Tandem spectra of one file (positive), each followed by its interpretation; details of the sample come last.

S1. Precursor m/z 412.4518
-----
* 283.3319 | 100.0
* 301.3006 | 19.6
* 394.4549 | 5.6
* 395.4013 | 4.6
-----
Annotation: Ion formula C27H58NO+; adduct and structure open. A better scan would help confirm this. Some main peaks are unassigned, so the spectrum may be mixed. Elutes at 67.0 min.

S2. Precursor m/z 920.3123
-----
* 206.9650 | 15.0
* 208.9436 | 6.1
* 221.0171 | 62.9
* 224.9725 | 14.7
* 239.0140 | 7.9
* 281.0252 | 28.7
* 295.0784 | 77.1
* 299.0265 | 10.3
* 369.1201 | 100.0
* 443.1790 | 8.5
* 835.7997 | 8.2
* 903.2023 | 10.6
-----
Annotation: Reads as siloxane background ion. A better scan would help confirm this. Estimated probability 0.93. Elutes at 67.5 min.

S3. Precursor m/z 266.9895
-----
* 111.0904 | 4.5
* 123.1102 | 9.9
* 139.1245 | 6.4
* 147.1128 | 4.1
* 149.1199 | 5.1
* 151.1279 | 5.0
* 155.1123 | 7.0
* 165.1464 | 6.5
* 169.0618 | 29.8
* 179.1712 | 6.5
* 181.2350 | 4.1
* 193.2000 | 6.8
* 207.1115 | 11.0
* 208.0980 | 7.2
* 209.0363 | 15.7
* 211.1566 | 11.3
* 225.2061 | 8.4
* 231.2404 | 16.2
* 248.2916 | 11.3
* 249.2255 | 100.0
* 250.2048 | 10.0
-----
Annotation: Reads as inorganic or metal-containing ion. A better scan would help confirm this. Estimated probability 0.78. Elutes at 66.3 min.

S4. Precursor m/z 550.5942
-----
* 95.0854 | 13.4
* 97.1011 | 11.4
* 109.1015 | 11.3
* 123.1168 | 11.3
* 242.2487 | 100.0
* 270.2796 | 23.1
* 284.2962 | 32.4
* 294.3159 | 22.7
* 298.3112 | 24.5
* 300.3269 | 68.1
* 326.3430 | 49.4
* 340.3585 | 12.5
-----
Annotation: Ion formula probably C37H76NO+. Estimated probability 0.57. Elutes at 66.4 min.
Structure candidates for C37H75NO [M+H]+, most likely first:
N-octadecylnonadecanamide, CCCCCCCCCCCCCCCCCCNC(=O)CCCCCCCCCCCCCCCCCC 0.10
CCCCCCCCCCCCCCCCCCCCCCNC(=O)CCCCCCCCCCCCCC (in silico) 0.04
N-heptadecylicosanamide, CCCCCCCCCCCCCCCCCCCC(=O)NCCCCCCCCCCCCCCCCC 0.03
CCCCCCCCCCCCCCCCCCCNC(=O)CCCCCCCCCCCCCCCCC (in silico) 0.03
something else 0.80
Fragment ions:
340.3585 C22H46NO+
326.3430 C21H44NO+
300.3269 C19H42NO+
298.3112 C19H40NO+
294.3159 C20H40N+
284.2962 C18H38NO+
270.2796 C17H36NO+
242.2487 C15H32NO+
123.1168 C9H15+
109.1015 C8H13+
97.1011 C7H13+
95.0854 C7H11+

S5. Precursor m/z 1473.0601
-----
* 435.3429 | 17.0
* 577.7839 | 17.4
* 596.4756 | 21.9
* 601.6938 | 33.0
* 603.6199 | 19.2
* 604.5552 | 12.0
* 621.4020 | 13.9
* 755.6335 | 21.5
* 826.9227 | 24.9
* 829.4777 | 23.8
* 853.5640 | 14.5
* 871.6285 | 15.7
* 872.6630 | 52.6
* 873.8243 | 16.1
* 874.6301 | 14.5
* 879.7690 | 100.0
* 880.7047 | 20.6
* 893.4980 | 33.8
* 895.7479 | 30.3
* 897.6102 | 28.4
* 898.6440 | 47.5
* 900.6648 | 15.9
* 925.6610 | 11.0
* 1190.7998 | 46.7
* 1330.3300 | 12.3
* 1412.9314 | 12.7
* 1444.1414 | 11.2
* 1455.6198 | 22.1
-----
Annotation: Ion formula probably C81H152NO17P2+. A better scan would help confirm this. Some main peaks are unassigned, so the spectrum may be mixed. Elutes at 66.9 min.

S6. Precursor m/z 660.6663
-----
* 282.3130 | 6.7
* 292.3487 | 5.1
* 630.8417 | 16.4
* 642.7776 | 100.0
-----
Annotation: Ion formula C44H86NO2+; adduct and structure open. A better scan would help confirm this. Some main peaks are unassigned, so the spectrum may be mixed. Elutes at 67.2 min.

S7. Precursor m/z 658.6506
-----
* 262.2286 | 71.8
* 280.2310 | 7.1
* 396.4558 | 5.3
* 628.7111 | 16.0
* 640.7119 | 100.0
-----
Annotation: Ion formula C44H84NO2+; adduct and structure open. A better scan would help confirm this. Some main peaks are unassigned, so the spectrum may be mixed. Elutes at 66.2 min.

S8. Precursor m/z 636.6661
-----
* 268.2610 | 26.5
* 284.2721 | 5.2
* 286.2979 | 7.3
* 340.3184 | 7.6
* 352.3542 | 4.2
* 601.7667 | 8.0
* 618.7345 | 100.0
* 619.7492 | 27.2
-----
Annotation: Ion formula C42H86NO2+; adduct and structure open. A better scan would help confirm this. Some main peaks are unassigned, so the spectrum may be mixed. Elutes at 67.3 min.

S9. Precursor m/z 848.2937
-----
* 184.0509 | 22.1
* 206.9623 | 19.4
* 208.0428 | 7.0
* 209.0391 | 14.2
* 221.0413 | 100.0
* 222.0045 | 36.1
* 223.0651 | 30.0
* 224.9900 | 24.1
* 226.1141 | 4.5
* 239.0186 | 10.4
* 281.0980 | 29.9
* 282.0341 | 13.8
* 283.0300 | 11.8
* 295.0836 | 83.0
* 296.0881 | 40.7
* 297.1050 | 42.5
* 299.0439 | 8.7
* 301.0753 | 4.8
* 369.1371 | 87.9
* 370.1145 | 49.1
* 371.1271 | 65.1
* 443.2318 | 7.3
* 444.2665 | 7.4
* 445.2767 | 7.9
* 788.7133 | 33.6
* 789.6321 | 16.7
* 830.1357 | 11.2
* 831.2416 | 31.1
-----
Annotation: Reads as siloxane background ion. A better scan would help confirm this. Estimated probability 0.93. Elutes at 66.5 min.

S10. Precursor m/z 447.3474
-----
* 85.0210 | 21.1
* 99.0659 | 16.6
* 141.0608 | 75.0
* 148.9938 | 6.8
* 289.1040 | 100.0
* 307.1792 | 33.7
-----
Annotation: Ion formula probably C28H47O4+. A better scan would help confirm this. Some main peaks are unassigned, so the spectrum may be mixed. Elutes at 67.2 min.

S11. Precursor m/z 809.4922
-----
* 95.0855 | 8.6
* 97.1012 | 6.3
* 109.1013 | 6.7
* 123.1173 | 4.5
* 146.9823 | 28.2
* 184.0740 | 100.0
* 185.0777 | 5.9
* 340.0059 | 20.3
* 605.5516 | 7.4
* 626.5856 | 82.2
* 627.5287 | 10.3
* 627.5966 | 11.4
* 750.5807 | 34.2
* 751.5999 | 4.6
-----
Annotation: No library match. No confident formula. Low-mass fragments fit 109.1013 C8H13+, 97.1012 C7H13+, 95.0855 C7H11+. Elutes at 67.3 min.

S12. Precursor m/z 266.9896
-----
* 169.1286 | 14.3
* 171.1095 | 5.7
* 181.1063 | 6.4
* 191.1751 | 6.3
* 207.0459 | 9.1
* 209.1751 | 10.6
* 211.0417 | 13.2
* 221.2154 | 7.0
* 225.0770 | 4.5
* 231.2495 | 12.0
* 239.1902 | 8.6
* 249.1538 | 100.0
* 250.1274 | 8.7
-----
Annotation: Reads as inorganic or metal-containing ion. A better scan would help confirm this. Estimated probability 0.78. Elutes at 67.4 min.

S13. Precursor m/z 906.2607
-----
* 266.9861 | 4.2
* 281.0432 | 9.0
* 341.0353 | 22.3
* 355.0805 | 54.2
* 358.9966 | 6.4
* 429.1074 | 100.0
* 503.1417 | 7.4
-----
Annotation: Reads as siloxane background ion. A better scan would help confirm this. Estimated probability 0.93. Elutes at 66.4 min.

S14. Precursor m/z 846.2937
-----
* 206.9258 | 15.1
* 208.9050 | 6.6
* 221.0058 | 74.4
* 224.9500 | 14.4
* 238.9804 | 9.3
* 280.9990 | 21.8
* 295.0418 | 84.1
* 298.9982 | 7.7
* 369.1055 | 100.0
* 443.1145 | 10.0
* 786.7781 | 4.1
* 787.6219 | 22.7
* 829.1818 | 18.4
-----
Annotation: Reads as siloxane background ion. A better scan would help confirm this. Estimated probability 0.93. Elutes at 66.5 min.

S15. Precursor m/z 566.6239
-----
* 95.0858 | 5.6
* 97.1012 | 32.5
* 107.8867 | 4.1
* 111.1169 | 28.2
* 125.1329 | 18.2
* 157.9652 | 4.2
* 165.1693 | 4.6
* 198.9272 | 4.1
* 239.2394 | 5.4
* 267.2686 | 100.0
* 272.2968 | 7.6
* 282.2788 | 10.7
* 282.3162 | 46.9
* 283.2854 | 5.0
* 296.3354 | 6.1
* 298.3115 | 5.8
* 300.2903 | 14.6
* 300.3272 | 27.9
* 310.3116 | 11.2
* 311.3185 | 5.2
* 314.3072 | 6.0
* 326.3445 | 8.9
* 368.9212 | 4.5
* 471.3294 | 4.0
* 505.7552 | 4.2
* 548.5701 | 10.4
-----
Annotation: Ion formula probably C38H80NO+. A better scan would help confirm this. Estimated probability 0.70. Elutes at 67.4 min.
Fragment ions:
300.3272 C19H42NO+
298.3115 C19H40NO+
282.3162 C19H40N+
267.2686 C18H35O+
125.1329 C9H17+
111.1169 C8H15+
97.1012 C7H13+
95.0858 C7H11+

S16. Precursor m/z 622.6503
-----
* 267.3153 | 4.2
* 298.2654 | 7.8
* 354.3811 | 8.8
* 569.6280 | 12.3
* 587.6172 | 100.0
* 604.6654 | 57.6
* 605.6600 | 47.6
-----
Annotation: Ion formula C41H84NO2+; adduct and structure open. A better scan would help confirm this. Elutes at 66.7 min.

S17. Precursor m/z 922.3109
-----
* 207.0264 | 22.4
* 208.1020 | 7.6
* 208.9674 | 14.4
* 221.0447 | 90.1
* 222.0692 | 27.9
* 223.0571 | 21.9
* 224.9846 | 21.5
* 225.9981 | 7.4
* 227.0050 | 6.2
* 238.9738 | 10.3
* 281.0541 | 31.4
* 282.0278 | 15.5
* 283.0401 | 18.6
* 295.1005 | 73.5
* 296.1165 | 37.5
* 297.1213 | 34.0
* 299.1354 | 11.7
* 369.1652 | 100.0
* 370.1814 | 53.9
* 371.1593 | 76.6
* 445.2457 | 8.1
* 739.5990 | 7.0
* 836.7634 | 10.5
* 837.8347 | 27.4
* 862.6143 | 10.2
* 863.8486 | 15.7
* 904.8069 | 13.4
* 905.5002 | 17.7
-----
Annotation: Reads as siloxane background ion. A better scan would help confirm this. Estimated probability 0.93. Elutes at 67.5 min.

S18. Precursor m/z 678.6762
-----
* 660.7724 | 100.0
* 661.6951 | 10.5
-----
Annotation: Reads as inorganic or metal-containing ion. Estimated probability 0.65. Elutes at 67.2 min.

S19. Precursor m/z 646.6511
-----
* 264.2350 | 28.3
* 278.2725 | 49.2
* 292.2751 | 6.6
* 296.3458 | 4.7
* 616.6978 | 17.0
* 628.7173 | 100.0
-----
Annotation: Ion formula C43H84NO2+; adduct and structure open. A better scan would help confirm this. Some main peaks are unassigned, so the spectrum may be mixed. Elutes at 66.3 min.

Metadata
Source: Homo sapiens
Instrument: LTQ Orbitrap Velos
Study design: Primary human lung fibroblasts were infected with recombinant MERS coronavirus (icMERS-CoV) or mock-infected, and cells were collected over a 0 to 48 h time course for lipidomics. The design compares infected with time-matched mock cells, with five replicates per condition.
Preparation in this study: MPLEx chloroform/methanol extraction of cells; lipid (organic) phase dried and analysed by LC-MS/MS on an LTQ Orbitrap Velos, HSS T3 column, positive mode.
Treatment: mock infection (no virus)
Time: 36 h
Method: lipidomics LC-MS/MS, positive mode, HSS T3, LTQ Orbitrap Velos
Material: primary lung fibroblasts
Title: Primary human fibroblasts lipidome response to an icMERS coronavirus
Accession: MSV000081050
